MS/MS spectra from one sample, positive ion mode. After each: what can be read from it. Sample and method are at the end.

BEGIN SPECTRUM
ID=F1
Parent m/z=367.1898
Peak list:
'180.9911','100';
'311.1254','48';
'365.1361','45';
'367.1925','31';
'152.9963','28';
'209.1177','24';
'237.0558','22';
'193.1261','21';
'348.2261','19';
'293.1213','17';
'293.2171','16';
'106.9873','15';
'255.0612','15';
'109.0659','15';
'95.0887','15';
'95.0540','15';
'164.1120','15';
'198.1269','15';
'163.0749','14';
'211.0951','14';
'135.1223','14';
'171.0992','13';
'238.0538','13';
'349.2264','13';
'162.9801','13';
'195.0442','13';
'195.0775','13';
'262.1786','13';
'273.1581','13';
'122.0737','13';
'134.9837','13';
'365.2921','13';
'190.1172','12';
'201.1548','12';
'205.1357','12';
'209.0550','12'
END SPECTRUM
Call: Ion formula probably C16H32O7P+. A better scan would help confirm this. Observed at 5.2 min.

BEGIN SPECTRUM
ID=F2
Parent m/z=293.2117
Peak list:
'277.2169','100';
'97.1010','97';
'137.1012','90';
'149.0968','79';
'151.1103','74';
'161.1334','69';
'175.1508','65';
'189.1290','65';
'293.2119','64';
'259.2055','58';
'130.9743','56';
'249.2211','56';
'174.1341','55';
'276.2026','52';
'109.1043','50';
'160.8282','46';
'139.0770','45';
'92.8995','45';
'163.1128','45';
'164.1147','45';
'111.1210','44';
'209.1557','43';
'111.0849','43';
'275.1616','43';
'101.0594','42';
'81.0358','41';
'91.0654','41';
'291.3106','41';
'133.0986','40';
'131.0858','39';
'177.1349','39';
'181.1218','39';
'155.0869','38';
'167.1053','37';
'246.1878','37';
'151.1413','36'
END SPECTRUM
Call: Ion formula probably C18H29O3+. A better scan would help confirm this. Observed at 5.1 min.

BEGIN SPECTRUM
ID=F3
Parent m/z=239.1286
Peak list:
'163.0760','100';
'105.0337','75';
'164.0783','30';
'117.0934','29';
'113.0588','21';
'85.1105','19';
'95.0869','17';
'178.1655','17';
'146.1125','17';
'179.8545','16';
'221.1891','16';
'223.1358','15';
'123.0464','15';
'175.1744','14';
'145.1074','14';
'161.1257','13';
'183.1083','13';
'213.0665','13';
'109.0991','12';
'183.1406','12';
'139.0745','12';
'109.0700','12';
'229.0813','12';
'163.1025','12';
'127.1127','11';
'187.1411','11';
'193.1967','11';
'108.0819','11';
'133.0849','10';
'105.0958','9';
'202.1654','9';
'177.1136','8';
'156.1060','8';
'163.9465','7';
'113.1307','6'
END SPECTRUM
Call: Likely formula C13H18O4 ([M+H]+, ion C13H19O4+). Observed at 5.3 min.

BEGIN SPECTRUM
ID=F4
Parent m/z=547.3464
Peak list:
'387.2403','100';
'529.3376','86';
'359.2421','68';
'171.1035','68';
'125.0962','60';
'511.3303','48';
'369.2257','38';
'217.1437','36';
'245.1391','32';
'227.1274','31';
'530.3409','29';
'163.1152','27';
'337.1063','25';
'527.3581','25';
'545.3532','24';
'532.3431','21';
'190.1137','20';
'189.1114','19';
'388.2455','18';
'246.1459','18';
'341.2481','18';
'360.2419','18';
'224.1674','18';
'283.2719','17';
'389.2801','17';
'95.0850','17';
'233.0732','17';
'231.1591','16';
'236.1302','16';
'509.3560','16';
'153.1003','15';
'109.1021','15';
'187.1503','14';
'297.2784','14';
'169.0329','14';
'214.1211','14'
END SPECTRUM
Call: Ion formula probably C28H51O10+. Observed at 5.1 min.
Peak formulas, by exact mass: m/z 529.3376 C28H49O9+ loss of H2O | m/z 511.3303 C28H47O8+ loss of 2 H2O | m/z 387.2403 C20H35O7+ | m/z 359.2421 C19H35O6+ | m/z 297.2784 C19H37O2+ | m/z 245.1391 C12H21O5+ | m/z 231.1591 C12H23O4+ | m/z 227.1274 C12H19O4+ | m/z 217.1437 C11H21O4+ | m/z 187.1503 C14H19+ | m/z 171.1035 C9H15O3+ | m/z 125.0962 C8H13O+ | m/z 109.1021 C8H13+ | m/z 95.0850 C7H11+

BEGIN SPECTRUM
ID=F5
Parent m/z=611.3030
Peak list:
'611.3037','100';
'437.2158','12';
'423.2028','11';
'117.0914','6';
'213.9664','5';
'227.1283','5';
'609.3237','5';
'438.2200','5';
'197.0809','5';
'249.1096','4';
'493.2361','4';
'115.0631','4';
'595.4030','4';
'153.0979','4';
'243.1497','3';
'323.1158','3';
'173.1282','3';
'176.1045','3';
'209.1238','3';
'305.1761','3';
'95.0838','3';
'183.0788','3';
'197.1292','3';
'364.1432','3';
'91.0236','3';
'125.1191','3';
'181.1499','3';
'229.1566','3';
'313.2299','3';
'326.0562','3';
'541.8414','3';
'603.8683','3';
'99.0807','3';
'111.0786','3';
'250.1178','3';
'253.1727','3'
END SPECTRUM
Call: Ion formula probably C29H48NaO12+. Observed at 5.1 min.
Peak formulas, by exact mass: m/z 611.3037 C29H48NaO12+ precursor | m/z 493.2361 C22H37O12+ | m/z 437.2158 C21H34NaO8+ | m/z 249.1096 C12H18NaO4+ | m/z 229.1566 C14H22NaO+ | m/z 183.0788 C11H12NaO+ | m/z 117.0914 C6H13O2+ | m/z 111.0786 C5H12NaO+ | m/z 99.0807 C6H11O+

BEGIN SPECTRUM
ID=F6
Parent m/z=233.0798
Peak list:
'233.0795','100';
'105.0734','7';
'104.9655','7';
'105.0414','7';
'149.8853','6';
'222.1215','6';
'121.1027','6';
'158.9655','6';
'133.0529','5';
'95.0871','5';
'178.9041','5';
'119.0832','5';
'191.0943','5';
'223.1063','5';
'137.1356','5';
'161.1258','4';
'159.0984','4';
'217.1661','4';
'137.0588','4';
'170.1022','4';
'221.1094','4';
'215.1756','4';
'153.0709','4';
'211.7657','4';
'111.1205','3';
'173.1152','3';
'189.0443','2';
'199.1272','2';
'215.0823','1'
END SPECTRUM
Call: Fragments with one fitting formula: 121.1027 C9H13+, 95.0871 C7H11+. Formula: undetermined. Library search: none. Observed at 5.0 min.

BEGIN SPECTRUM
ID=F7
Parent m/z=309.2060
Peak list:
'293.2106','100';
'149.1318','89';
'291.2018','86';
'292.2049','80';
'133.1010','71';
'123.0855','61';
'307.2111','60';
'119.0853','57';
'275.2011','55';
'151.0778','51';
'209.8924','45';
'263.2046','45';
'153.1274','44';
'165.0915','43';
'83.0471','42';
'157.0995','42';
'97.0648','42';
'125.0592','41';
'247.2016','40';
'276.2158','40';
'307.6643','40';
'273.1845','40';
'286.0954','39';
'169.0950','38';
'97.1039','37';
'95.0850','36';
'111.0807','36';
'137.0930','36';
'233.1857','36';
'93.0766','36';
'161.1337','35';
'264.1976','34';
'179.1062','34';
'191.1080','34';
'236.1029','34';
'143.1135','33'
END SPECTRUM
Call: Ion formula probably C18H29O4+. A better scan would help confirm this. Observed at 5.2 min.

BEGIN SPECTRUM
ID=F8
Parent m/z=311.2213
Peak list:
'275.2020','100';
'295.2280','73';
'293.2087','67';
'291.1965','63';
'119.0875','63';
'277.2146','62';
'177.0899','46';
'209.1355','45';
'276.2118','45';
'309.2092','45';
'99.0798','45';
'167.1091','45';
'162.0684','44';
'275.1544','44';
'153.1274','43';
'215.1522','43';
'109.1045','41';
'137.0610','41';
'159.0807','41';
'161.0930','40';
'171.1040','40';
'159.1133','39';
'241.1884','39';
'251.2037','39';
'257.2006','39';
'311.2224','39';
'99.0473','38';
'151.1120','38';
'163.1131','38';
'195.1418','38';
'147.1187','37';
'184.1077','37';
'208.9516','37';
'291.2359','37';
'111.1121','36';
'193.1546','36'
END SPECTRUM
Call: Ion formula probably C18H31O4+. A better scan would help confirm this. Observed at 5.1 min.

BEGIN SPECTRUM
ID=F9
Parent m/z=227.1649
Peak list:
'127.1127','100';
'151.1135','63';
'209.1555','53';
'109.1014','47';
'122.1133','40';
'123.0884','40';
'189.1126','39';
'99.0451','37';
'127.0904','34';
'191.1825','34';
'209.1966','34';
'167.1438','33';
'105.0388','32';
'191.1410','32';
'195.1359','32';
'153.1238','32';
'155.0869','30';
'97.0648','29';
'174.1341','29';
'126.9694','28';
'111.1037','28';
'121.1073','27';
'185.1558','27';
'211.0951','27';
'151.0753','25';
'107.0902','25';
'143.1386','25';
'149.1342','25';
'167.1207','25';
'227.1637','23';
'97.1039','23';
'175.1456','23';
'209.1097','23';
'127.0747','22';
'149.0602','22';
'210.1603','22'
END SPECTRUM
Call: Ion formula probably C13H23O3+. Much of the strong signal is not assigned to this ion. Observed at 5.1 min.

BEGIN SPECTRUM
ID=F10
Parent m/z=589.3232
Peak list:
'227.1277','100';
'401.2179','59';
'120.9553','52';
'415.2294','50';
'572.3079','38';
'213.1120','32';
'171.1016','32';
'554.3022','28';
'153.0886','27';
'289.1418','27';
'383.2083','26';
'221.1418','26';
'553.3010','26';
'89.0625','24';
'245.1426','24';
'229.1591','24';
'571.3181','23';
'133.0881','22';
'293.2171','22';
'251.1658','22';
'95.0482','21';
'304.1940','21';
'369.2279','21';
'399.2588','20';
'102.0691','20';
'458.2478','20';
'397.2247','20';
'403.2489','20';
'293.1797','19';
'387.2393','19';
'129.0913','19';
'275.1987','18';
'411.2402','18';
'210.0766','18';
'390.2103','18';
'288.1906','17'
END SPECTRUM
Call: Ion formula probably C29H49O12+. Observed at 5.1 min.
Peak formulas, by exact mass: m/z 571.3181 C29H47O11+ loss of H2O | m/z 553.3010 C29H45O10+ loss of 2 H2O | m/z 411.2402 C22H35O7+ | m/z 401.2179 C20H33O8+ | m/z 399.2588 C18H39O9+ | m/z 397.2247 C21H33O7+ | m/z 387.2393 C20H35O7+ | m/z 383.2083 C20H31O7+ | m/z 369.2279 C20H33O6+ | m/z 293.1797 C17H25O4+ | m/z 251.1658 C15H23O3+ | m/z 245.1426 C12H21O5+ | m/z 229.1591 C16H21O+ | m/z 227.1277 C12H19O4+ | m/z 221.1418 C10H21O5+ | m/z 213.1120 C11H17O4+ | m/z 171.1016 C9H15O3+ | m/z 133.0881 C6H13O3+ | m/z 129.0913 C7H13O2+

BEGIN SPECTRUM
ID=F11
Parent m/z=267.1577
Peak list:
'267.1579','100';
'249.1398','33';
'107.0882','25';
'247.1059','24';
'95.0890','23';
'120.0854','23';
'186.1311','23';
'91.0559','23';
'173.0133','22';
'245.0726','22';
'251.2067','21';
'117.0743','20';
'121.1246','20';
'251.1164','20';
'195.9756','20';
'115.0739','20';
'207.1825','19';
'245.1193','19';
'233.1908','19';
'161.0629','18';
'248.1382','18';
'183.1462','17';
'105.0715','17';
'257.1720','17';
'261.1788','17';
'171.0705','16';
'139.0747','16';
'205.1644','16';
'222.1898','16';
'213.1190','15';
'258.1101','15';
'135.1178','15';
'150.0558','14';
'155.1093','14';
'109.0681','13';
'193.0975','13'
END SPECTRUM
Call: Ion formula probably C13H24NaO4+. This ion alone may not settle the call. Much of the strong signal is not assigned to this ion. Observed at 5.0 min.

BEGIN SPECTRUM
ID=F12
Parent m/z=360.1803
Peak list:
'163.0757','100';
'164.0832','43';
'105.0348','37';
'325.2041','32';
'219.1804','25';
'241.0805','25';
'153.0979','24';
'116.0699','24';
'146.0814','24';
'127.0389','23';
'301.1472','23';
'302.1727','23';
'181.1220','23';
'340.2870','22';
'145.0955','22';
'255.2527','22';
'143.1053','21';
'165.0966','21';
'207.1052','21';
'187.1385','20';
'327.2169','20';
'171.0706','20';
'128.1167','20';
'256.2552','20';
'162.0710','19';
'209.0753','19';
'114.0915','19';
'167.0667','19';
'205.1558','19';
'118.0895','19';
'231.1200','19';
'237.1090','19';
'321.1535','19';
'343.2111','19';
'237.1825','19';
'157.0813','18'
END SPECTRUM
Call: Ion formula probably C20H26NO5+. A better scan would help confirm this. Observed at 5.0 min.

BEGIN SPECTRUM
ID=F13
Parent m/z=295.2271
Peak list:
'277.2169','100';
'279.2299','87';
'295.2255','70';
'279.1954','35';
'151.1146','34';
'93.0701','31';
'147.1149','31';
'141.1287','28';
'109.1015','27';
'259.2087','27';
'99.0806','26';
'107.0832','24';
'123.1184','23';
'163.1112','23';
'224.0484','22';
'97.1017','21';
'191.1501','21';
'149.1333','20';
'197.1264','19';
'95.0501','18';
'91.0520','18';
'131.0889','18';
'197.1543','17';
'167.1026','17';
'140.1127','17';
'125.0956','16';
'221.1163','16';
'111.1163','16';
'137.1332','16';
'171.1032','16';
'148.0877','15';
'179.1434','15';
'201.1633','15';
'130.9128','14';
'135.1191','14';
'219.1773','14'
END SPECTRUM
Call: Mass differences fit H2O to 277.2169. Fragments with one fitting formula: 151.1146 C10H15O+, 135.1191 C10H15+, 123.1184 C9H15+, 111.1163 C8H15+, 97.1017 C7H13+. Formula: undetermined. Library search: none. Observed at 5.1 min.

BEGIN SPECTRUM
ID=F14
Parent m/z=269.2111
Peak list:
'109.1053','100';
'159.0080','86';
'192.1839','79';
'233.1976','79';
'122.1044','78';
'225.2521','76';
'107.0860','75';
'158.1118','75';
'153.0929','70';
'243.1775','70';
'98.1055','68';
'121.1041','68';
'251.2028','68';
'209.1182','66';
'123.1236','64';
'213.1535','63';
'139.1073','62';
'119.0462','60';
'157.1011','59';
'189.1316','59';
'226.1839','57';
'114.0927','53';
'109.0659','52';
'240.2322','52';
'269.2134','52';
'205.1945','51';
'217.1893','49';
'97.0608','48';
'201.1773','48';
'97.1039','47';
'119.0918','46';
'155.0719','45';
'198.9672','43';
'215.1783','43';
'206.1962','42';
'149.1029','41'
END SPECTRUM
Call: Ion formula probably C16H29O3+. A better scan would help confirm this. Much of the strong signal is not assigned to this ion. Observed at 5.1 min.

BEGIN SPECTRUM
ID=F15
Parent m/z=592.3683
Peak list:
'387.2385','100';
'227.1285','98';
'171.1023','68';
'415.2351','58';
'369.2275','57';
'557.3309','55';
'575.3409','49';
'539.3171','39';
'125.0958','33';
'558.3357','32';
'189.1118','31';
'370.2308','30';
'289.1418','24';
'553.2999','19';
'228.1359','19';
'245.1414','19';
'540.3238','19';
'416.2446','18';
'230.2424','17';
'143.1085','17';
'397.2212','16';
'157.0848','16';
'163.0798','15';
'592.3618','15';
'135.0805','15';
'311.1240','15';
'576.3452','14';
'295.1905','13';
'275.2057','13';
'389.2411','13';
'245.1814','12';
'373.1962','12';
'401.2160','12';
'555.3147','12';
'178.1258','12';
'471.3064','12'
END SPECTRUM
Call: Ion formula probably C29H54NO11+. A better scan would help confirm this. Observed at 5.2 min.
Peak formulas, by exact mass: m/z 558.3357 C28H48NO10+ loss of CH6O | m/z 557.3309 C29H49O10+ loss of H2O + NH3 | m/z 540.3238 C28H46NO9+ loss of CH8O2 | m/z 415.2351 C21H35O8+ | m/z 387.2385 C20H35O7+ | m/z 369.2275 C20H33O6+ | m/z 295.1905 C17H27O4+ | m/z 275.2057 C18H27O2+ | m/z 245.1414 C12H21O5+ | m/z 227.1285 C12H19O4+ | m/z 189.1118 C9H17O4+ | m/z 178.1258 C11H16NO+ | m/z 171.1023 C9H15O3+ | m/z 143.1085 C8H15O2+ | m/z 135.0805 C9H11O+ | m/z 125.0958 C8H13O+

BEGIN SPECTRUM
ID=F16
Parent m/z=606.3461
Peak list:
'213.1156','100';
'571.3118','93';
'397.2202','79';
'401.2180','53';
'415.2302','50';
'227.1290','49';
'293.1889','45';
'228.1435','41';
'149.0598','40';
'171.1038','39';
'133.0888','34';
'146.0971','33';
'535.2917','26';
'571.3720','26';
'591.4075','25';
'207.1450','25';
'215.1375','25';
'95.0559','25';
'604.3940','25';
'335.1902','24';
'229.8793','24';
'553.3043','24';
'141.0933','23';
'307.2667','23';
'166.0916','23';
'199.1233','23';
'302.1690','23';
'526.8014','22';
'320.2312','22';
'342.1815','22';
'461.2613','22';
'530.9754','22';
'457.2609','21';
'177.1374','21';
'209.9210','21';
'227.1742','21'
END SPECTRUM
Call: Ion formula probably C29H52NO12+. A better scan would help confirm this. Observed at 5.1 min.
Peak formulas, by exact mass: m/z 571.3118 C29H47O11+ loss of H2O + NH3 | m/z 553.3043 C29H45O10+ loss of 2 H2O + NH3 | m/z 535.2917 C29H43O9+ loss of H9NO3 | m/z 457.2609 C27H37O6+ | m/z 401.2180 C20H33O8+ | m/z 342.1815 C13H28NO9+ | m/z 307.2667 C20H35O2+ | m/z 227.1290 C12H19O4+ | m/z 213.1156 C11H17O4+ | m/z 171.1038 C9H15O3+ | m/z 149.0598 C9H9O2+ | m/z 141.0933 C8H13O2+

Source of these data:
Organism: Homo sapiens
Mass spectrometer: maXis
Study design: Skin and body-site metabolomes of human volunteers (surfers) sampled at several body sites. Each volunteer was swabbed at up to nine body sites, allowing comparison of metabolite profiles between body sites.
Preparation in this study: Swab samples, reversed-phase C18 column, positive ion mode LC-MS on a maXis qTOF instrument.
Run details: material: skin swab, hand; method: C18 column, positive mode, maXis
Dataset: Surferbiome Morocco
